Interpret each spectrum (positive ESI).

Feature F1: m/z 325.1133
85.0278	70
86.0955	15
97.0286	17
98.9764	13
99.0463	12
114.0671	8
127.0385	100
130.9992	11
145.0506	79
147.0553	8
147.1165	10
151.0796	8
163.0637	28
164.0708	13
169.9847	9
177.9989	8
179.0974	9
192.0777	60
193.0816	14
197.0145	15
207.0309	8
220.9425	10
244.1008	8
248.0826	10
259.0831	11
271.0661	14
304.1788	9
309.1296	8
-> Neutral losses: C6H12O6 to 145.0506. Small ions: 145.0506 C7H5N4+, 127.0385 C6H7O3+, 97.0286 C5H5O2+. RT = 145 s

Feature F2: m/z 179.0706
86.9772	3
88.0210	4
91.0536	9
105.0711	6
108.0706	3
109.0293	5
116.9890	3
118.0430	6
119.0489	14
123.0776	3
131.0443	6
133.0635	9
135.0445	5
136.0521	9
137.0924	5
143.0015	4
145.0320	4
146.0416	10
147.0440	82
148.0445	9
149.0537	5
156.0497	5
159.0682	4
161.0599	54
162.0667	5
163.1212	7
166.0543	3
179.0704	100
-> Ion formula C10H11O3+; adduct and structure open. This scan alone may not settle the call. Confidence 0.98. RT = 180 s.
Ranked candidates for C10H10O3 [M+H]+: Coniferyl aldehyde, COc1cc(C=CC=O)ccc1O: 19%; Methyl 4-hydroxycinnamate, COC(=O)C=Cc1ccc(O)cc1: 11%; 3-(3-hydroxy-4-methoxyphenyl)prop-2-enal, COc1ccc(C=CC=O)cc1O: 7%; 3-(3-hydroxy-2-methoxyphenyl)prop-2-enal, COc1c(O)cccc1C=CC=O: 5%; other: 58%

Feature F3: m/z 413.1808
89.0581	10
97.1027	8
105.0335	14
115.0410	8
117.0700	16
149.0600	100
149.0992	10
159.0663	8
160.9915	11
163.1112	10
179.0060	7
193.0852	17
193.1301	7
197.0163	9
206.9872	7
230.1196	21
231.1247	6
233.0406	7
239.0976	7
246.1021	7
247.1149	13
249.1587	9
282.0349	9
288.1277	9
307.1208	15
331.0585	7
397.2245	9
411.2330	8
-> Ion formula probably C20H29O9+. Another ion of the same compound would help confirm this. Confidence 0.59. RT = 214 s

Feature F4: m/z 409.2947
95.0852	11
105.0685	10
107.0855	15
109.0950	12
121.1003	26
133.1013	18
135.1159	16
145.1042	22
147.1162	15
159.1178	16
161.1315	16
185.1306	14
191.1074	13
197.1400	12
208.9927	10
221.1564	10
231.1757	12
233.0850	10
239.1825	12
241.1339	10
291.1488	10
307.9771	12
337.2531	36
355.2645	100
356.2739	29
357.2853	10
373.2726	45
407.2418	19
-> Fragment formulas: 373.2726 C24H37O3+, 337.2531 C24H33O+, 161.1315 C12H17+, 135.1159 C10H15+, 133.1013 C10H13+, 121.1003 C9H13+. Ion formula C24H41O5+; adduct and structure open. RT = 225 s

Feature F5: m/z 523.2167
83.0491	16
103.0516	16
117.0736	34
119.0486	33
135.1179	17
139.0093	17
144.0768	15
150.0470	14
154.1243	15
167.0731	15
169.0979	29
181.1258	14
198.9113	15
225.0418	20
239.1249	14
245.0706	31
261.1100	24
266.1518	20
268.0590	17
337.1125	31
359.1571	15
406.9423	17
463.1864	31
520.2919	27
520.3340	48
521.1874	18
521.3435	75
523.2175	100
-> Small ions: 144.0768 C5H10N3O2+, 83.0491 C5H7O+. RT = 225 s

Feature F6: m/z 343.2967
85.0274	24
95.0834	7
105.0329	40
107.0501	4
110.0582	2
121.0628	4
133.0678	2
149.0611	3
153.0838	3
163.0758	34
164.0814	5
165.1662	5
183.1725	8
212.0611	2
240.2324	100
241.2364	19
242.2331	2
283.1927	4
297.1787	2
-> Tentative formulas, best first: C19H39N2O3+ (37% of fragment height). RT = 229 s

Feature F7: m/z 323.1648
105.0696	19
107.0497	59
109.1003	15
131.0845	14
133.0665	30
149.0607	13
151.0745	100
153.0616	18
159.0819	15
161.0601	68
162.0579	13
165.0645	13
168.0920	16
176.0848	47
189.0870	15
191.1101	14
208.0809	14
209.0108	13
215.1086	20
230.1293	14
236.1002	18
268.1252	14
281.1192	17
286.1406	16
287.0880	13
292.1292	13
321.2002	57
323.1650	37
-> Fragment formulas: 161.0601 C10H9O2+, 151.0745 C9H11O2+. Ion formula probably C21H23O3+. RT = 270 s

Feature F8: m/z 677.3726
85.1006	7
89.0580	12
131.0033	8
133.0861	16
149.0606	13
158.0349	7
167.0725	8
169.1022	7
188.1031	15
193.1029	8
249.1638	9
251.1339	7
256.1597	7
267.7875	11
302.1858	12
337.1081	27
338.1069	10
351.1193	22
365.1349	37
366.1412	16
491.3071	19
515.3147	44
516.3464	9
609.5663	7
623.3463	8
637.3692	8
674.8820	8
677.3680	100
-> Small ions: 133.0861 C6H13O3+, 85.1006 C6H13+. RT = 301 s

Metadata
Source: Homo sapiens
Instrument: maXis
Extract: ethanol extraction
Recent antibiotic use: <6 months
Material: stool
Title: CMI - UVA Fecal Metabolomics 10.11.2018
Accession: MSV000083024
